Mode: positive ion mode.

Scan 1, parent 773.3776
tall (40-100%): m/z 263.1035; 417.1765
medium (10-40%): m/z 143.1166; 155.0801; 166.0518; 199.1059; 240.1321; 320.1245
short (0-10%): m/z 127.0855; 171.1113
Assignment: By mass alone: 171.1113 C8H15N2O2+, 155.0801 C7H11N2O2+, 143.1166 C7H15N2O+, 127.0855 C6H11N2O+. Elutes at 120 s.

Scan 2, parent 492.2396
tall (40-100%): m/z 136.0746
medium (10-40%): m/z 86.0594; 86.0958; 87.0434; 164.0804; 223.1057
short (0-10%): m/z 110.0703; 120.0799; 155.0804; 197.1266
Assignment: Likely formula C23H33N5O7 ([M+H]+, ion C23H34N5O7+). A better scan would help confirm this. Elutes at 121 s.
Ranked candidates for C23H33N5O7 [M+H]+: CC(C)CC(NC(=O)C1CCC(=O)N1)C(=O)NC(CO)C(=O)NC(Cc1ccc(O)cc1)C(N)=O (in silico): 0.10 | other: 0.90
Peak formulas, by exact mass: 223.1057 C11H15N2O3+ | 197.1266 C10H17N2O2+ | 164.0804 C8H10N3O+ | 155.0804 C7H11N2O2+ | 136.0746 C8H10NO+ | 120.0799 C8H10N+ | 110.0703 C5H8N3+ | 87.0434 C4H7O2+ | 86.0958 C5H12N+ | 86.0594 C4H8NO+

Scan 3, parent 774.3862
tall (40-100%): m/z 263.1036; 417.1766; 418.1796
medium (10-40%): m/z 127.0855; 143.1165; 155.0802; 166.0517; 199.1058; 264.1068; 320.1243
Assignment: By mass alone: 155.0802 C7H11N2O2+, 143.1165 C7H15N2O+, 127.0855 C6H11N2O+. Elutes at 121 s.

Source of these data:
Sample origin: Homo sapiens
Acquired on: Q Exactive
Preparation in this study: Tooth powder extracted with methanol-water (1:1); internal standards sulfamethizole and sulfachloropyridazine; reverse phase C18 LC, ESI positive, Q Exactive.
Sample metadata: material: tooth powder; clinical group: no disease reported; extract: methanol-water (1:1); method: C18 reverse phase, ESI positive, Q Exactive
Dataset: phase2 1000 teeth
Repository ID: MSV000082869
